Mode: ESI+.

MsmsSpectrum(Spectrum="S1", ParentMz=889.4066, peaks=[(265.144, 100, "C15H21O4+"), (445.207, 34, "C21H33O10+"), (266.148, 33), (247.133, 28, "C15H19O3+"), (283.155, 13, "C15H23O5+"), (193.085, 8, "C11H13O3+"), (447.183, 6), (217.121, 6, "C14H17O2+"), (467.159, 6), (363.182, 5, "C20H27O6+"), (427.193, 5), (880.246, 5), (265.052, 5, "C16H9O4+"), (446.210, 5)])
-> Best ion formula, uncertain: C42H65O20+. (p = 0.68). Elutes at 152 s.

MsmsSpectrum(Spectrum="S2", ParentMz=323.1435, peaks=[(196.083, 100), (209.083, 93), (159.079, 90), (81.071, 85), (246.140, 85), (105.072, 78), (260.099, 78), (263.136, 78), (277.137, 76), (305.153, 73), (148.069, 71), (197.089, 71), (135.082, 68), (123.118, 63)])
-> Best ion formula, uncertain: C15H24NaO6+. The call may need more than this one scan. Elutes at 143 s.

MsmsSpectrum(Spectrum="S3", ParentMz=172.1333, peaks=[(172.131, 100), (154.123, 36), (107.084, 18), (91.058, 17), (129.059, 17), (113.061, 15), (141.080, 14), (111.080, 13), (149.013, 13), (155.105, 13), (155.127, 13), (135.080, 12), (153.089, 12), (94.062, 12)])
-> Ion C9H18NO2+, likely [M+H]+ of C9H17NO2; structure open. Elutes at 156 s.

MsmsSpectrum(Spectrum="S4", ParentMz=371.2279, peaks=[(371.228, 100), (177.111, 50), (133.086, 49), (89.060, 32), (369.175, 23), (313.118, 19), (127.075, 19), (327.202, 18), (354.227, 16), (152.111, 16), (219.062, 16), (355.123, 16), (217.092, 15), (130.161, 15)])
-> Best ion formula, uncertain: C16H35O9+. A better scan would help confirm this. Much of the strong signal is not assigned to this ion. Elutes at 148 s.

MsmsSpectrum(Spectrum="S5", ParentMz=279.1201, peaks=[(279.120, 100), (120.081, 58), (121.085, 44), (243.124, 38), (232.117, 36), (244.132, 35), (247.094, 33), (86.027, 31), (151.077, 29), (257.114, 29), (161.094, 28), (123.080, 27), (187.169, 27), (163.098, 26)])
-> Neutral losses: CH4O to 247.094. By mass alone: 121.085 C5H13O3+. Elutes at 147 s.

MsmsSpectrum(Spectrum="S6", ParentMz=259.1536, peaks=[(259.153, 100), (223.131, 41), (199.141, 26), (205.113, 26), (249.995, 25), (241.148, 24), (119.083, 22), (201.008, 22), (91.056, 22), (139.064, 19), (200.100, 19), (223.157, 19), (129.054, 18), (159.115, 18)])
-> Best ion formula, uncertain: C13H23O5+. A better scan would help confirm this. Much of the strong signal is not assigned to this ion. Elutes at 154 s.

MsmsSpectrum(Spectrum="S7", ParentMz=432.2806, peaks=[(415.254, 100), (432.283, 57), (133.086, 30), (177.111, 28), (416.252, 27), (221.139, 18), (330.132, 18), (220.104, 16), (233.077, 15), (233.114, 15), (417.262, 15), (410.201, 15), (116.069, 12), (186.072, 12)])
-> Composition C18H42NO10+; not identified further. A better scan would help confirm this. Elutes at 155 s.

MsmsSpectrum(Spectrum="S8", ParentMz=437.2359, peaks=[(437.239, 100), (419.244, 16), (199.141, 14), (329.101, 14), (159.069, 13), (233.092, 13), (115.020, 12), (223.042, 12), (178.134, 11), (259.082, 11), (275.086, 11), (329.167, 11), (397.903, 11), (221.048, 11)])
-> Best ion formula, uncertain: C18H38NaO10+. This ion alone may not settle the call. Elutes at 156 s.

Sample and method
Species: Homo sapiens
Instrument: maXis
Study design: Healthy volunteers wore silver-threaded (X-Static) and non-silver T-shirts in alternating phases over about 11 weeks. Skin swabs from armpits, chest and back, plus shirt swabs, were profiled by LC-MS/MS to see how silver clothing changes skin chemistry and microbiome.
Material: skin swab, lower back
Method: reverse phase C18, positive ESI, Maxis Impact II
Time: Week 8
Clinical group: healthy
Project: Lululemon clothes study
Tags: clothes, beauty
